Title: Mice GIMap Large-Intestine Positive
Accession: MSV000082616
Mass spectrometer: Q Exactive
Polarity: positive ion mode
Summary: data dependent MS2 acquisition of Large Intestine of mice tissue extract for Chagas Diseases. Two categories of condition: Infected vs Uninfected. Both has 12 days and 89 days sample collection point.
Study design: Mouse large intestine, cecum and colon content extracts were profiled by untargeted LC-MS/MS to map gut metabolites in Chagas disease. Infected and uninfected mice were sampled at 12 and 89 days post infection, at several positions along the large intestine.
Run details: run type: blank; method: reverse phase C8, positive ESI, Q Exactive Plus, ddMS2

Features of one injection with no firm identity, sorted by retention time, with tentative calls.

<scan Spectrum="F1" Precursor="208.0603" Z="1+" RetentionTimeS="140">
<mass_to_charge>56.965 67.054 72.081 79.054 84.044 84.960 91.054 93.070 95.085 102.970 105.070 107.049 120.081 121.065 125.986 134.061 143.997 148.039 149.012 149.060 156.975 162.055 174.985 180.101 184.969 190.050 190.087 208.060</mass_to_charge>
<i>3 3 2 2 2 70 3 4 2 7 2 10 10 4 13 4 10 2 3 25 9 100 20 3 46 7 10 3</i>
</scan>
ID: Ion C10H10NO4+, likely [M+H]+ of C10H9NO4; structure open.

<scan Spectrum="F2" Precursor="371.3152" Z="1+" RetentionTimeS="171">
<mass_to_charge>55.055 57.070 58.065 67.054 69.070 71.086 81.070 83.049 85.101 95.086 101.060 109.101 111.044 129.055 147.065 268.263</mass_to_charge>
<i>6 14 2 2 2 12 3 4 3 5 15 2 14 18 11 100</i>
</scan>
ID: Likely Di(2-ethylhexyl) adipate, CCCCC(CC)COC(=O)CCCCC(=O)OCC(CC)CCCC (C22H42O4, [M+H]+).

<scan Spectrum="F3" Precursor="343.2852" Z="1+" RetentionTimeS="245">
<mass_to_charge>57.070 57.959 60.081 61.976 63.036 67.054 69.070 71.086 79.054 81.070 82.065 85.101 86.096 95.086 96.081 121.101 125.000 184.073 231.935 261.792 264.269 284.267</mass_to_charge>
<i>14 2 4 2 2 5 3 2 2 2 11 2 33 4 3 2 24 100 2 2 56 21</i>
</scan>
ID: By mass alone: 86.096 C5H12N+, 82.065 C5H8N+, 57.070 C4H9+. No formula scored well. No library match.

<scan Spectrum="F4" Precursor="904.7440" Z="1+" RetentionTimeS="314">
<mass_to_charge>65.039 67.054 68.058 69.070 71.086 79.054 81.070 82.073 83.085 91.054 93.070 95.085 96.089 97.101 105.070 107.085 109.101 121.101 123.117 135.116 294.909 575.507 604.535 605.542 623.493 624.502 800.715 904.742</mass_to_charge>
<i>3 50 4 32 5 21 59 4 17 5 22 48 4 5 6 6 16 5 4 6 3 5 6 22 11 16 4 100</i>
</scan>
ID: Tentative composition C57H100NaO6+.

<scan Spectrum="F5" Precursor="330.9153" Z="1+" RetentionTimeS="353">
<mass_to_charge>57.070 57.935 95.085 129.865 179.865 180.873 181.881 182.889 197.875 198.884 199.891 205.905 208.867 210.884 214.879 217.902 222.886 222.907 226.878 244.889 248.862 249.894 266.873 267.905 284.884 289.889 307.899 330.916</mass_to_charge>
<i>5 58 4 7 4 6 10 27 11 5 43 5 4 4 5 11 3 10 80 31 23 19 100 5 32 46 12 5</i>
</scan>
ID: Reads as inorganic or metal-containing ion.

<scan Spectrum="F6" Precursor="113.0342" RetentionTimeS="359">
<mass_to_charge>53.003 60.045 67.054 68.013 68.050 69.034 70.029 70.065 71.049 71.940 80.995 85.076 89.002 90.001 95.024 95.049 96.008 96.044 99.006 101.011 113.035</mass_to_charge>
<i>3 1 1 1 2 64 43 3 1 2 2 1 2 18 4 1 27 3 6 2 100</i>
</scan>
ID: Ion formula C4H5N2O2+; adduct and structure open.

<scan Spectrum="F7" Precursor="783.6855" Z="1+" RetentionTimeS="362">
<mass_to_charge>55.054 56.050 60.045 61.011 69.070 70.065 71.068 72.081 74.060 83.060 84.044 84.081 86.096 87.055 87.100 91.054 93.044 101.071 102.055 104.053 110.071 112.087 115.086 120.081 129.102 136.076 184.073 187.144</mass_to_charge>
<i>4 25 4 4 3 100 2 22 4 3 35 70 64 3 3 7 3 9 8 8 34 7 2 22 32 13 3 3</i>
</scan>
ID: By mass alone: 136.076 C8H10NO+, 129.102 C6H13N2O+, 120.081 C8H10N+, 112.087 C5H10N3+, 110.071 C5H8N3+, 102.055 C4H8NO2+, 101.071 C4H9N2O+, 91.054 C7H7+, 86.096 C5H12N+, 84.081 C5H10N+, 84.044 C4H6NO+, 72.081 C4H10N+, 70.065 C4H8N+, 56.050 C3H6N+. Commonly read as 120.081 (phenylalanine immonium), 110.071 (histidine immonium), 84.081 (lysine or pipecolate immonium), though other structures fit. No formula scored well. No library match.

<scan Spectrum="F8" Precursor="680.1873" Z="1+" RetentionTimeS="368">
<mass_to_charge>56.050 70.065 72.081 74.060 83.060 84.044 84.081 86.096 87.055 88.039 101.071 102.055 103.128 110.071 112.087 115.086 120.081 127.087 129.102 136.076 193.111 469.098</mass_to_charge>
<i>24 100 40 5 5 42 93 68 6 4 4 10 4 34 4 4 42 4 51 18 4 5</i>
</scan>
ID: By mass alone: 136.076 C8H10NO+, 129.102 C6H13N2O+, 120.081 C8H10N+, 110.071 C5H8N3+, 102.055 C4H8NO2+, 87.055 C3H7N2O+, 86.096 C5H12N+, 84.081 C5H10N+, 84.044 C4H6NO+, 72.081 C4H10N+, 70.065 C4H8N+, 56.050 C3H6N+. Commonly read as 136.076 (tyrosine immonium), 120.081 (phenylalanine immonium), 110.071 (histidine immonium), though other structures fit. No formula scored well. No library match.

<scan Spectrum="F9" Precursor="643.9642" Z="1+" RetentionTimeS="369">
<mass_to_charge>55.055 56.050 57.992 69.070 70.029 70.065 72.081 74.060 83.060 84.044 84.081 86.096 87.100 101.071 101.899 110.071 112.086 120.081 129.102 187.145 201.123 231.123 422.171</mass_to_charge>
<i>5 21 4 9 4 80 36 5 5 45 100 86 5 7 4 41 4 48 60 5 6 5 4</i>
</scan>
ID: By mass alone: 129.102 C6H13N2O+, 120.081 C8H10N+, 110.071 C5H8N3+, 101.071 C4H9N2O+, 86.096 C5H12N+, 84.081 C5H10N+, 84.044 C4H6NO+, 83.060 C4H7N2+, 72.081 C4H10N+, 70.065 C4H8N+, 69.070 C5H9+, 56.050 C3H6N+. Commonly read as 120.081 (phenylalanine immonium), 110.071 (histidine immonium), 86.096 (leucine or isoleucine immonium), though other structures fit. No formula scored well. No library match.

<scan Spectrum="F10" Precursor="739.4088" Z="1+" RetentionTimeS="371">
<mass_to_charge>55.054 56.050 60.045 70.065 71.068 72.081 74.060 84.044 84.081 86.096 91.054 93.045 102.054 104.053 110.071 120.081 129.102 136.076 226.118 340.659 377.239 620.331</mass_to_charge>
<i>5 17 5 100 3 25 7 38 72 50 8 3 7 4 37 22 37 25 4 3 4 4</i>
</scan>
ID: By mass alone: 136.076 C8H10NO+, 129.102 C6H13N2O+, 120.081 C8H10N+, 110.071 C5H8N3+, 102.054 C4H8NO2+, 91.054 C7H7+, 86.096 C5H12N+, 84.081 C5H10N+, 84.044 C4H6NO+, 74.060 C3H8NO+, 72.081 C4H10N+, 70.065 C4H8N+, 60.045 C2H6NO+, 56.050 C3H6N+. Commonly read as 136.076 (tyrosine immonium), 120.081 (phenylalanine immonium), 110.071 (histidine immonium), though other structures fit. No formula scored well. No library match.

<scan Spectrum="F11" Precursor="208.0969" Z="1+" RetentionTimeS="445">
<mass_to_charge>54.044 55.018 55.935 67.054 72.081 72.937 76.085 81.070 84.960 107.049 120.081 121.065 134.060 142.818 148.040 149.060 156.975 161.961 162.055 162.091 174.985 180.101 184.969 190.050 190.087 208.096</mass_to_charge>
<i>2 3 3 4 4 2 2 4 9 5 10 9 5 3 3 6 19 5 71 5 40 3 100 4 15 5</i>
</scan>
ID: Ion C11H14NO3+, likely [M+H]+ of C11H13NO3; structure open. Some main peaks are unassigned, so the spectrum may be mixed.
